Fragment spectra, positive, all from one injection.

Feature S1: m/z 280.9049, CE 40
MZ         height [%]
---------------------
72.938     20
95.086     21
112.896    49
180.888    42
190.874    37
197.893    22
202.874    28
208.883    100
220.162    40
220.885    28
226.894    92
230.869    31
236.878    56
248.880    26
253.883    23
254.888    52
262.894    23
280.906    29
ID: Reads as inorganic or metal-containing ion. Estimated probability 0.80. The spectrum may be mixed. RT = 72 s

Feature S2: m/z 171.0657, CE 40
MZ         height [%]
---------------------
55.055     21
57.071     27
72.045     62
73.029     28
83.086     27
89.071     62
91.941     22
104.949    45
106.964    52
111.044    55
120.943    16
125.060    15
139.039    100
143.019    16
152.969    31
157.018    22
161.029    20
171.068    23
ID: Ion formula probably C8H11O4+. Another ion of the same compound would help confirm this. The spectrum may be mixed. RT = 72 s

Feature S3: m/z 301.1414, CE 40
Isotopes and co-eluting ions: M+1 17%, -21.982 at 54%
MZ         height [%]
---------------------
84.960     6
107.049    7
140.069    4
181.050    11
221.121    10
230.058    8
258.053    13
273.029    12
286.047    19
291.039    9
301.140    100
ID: Composition C16H22NaO4+; not identified further. Another ion of the same compound would help confirm this. RT = 65 s

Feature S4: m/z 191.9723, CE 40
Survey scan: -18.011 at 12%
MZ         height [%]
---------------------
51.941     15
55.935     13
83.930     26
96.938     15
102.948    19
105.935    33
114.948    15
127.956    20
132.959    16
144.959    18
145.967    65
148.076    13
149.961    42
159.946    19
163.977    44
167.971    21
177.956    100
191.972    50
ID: Reads as inorganic or metal-containing ion. Estimated probability 0.80. RT = 66 s

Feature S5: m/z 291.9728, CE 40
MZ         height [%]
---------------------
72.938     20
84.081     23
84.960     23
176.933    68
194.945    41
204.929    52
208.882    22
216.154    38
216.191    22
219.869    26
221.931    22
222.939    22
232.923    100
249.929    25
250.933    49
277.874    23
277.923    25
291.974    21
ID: Reads as inorganic or metal-containing ion. Estimated probability 0.80. RT = 71 s

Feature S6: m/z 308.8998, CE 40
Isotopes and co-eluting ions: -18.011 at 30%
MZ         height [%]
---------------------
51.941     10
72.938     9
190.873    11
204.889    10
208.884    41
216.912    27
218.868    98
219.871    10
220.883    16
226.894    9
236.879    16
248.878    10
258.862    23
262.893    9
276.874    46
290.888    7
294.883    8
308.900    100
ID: Reads as inorganic or metal-containing ion. Estimated probability 0.80. RT = 69 s

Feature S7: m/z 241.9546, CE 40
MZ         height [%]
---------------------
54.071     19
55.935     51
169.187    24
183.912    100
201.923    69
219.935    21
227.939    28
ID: Reads as inorganic or metal-containing ion. Estimated probability 0.80. RT = 72 s

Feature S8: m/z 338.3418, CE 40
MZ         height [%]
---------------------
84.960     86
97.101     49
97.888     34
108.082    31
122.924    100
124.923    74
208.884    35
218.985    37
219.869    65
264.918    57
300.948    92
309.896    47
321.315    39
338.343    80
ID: Composition C22H44NO+; not identified further. This scan alone may not settle the call. Some main peaks are unassigned, so the spectrum may be mixed. The spectrum may be mixed. RT = 71 s

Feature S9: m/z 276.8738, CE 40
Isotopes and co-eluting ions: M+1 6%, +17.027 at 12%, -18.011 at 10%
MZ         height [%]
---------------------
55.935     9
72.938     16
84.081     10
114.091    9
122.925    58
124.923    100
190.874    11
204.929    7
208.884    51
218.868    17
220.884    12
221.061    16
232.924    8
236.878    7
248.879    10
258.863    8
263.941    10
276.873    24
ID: Reads as inorganic or metal-containing ion. Estimated probability 0.80. RT = 72 s

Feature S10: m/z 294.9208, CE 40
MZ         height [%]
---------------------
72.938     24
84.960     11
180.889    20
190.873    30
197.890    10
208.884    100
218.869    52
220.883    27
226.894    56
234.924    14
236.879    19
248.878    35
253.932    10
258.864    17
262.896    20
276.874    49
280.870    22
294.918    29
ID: Reads as inorganic or metal-containing ion. Estimated probability 0.80. The spectrum may be mixed. RT = 70 s

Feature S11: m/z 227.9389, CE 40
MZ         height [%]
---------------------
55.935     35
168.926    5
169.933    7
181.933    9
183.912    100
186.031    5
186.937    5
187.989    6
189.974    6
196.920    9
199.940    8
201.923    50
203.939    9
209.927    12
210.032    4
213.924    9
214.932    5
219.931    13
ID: Reads as inorganic or metal-containing ion. Estimated probability 0.80. RT = 70 s

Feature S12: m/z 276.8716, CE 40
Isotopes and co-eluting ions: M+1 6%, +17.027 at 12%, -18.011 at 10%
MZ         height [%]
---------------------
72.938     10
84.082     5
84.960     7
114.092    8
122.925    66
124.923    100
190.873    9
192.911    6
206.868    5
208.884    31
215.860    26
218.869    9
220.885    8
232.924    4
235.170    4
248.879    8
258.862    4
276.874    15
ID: Reads as inorganic or metal-containing ion. Estimated probability 0.80. RT = 72 s

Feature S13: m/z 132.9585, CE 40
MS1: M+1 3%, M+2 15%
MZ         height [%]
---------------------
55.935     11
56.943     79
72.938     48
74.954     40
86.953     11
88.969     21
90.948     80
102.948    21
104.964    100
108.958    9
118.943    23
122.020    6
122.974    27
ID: Reads as inorganic or metal-containing ion. Estimated probability 0.80. RT = 65 s

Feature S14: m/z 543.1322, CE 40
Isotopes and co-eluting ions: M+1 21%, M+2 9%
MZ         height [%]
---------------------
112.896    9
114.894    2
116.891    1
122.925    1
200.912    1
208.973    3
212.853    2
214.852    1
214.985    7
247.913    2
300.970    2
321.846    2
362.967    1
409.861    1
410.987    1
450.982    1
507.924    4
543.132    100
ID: Ion formula probably C21H28NaO15+. This scan alone may not settle the call. RT = 76 s

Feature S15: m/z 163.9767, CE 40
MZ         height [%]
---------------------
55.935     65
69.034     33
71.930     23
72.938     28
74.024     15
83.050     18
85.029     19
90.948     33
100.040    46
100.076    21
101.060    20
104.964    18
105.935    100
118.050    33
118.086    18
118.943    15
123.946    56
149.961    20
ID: Formula: undetermined. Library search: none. RT = 79 s

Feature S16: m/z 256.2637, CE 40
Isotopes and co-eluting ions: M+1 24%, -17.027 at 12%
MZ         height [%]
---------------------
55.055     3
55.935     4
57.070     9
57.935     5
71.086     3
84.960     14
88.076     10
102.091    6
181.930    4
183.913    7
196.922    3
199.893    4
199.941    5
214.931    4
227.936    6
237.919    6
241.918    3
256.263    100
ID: Ion formula probably C16H34NO+. This scan alone may not settle the call. RT = 72 s

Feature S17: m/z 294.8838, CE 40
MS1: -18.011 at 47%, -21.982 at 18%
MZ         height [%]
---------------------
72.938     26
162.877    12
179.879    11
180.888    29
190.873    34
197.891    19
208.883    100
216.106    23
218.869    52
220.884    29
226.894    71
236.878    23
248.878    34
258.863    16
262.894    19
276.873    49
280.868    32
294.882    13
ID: Reads as inorganic or metal-containing ion. Estimated probability 0.80. RT = 71 s

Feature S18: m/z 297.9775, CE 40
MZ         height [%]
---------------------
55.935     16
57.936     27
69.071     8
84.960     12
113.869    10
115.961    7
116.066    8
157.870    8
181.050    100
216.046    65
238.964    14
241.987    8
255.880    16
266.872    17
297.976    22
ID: Reads as inorganic or metal-containing ion. Estimated probability 0.65. The spectrum may be mixed. RT = 65 s

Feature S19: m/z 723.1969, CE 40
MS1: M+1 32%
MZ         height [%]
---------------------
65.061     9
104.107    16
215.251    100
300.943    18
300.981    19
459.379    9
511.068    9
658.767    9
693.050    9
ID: Ion formula probably C24H44KO22+. Another ion of the same compound would help confirm this. Some main peaks are unassigned, so the spectrum may be mixed. RT = 79 s

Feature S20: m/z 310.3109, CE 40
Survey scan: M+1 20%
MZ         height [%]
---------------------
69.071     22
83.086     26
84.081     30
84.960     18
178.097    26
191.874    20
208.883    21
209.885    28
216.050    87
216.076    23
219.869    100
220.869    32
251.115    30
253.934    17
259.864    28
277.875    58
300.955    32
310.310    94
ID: Ion formula probably C20H40NO+. This spectrum alone may not be enough to confirm it. Some main peaks are unassigned, so the spectrum may be mixed. RT = 71 s

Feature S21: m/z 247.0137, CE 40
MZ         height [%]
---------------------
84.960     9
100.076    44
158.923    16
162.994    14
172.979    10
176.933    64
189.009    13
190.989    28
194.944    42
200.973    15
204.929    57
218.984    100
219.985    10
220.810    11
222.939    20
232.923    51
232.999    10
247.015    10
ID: Reads as inorganic or metal-containing ion. Estimated probability 0.80. The spectrum may be mixed. RT = 66 s

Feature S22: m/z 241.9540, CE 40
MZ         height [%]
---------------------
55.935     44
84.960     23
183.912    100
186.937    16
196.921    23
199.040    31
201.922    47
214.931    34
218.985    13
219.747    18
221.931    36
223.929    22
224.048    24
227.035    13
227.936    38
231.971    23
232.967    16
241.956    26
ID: Reads as inorganic or metal-containing ion. Estimated probability 0.80. The spectrum may be mixed. RT = 69 s

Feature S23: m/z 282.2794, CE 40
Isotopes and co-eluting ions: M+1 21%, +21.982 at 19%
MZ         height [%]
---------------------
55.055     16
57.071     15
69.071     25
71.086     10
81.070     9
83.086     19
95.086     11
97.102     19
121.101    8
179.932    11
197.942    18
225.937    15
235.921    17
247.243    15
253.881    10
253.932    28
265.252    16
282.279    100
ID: Composition C18H36NO+; not identified further. Estimated probability 0.96. RT = 67 s.
Assigned peaks: 55.055 = C4H7+; 57.071 = C4H9+; 69.071 = C5H9+; 71.086 = C5H11+; 81.070 = C6H9+; 83.086 = C6H11+; 95.086 = C7H11+; 97.102 = C7H13+; 121.101 = C9H13+; 247.243 = C18H31+ (H2O + NH3 lost); 265.252 = C18H33O+ (NH3 lost); 282.279 = precursor

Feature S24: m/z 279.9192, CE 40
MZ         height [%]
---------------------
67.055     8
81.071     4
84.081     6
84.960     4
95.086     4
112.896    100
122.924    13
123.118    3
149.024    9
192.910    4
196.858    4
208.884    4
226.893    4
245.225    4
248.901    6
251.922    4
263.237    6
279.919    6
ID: Reads as inorganic or metal-containing ion. Estimated probability 0.80. The spectrum may be mixed. RT = 73 s

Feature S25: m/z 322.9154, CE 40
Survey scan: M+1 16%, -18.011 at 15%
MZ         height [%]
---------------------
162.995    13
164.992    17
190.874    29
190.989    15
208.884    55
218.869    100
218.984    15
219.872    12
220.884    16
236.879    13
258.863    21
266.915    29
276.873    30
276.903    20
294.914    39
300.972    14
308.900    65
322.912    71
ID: Reads as inorganic or metal-containing ion. Estimated probability 0.80. RT = 69 s

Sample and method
Source: Triticum aestivum
Mass spectrometer: Thermo Q Exactive HF-X Orbitrap
Strain: Zhengmai 7698
Material: grain
Extract: 80% methanol
Method: positive polarity, C18
Sample: chromatography: Reversed phase; Thermo Hypersil GOLD C18 (100 x 2.1mm, 1.9um); sample source: wheat grains
Data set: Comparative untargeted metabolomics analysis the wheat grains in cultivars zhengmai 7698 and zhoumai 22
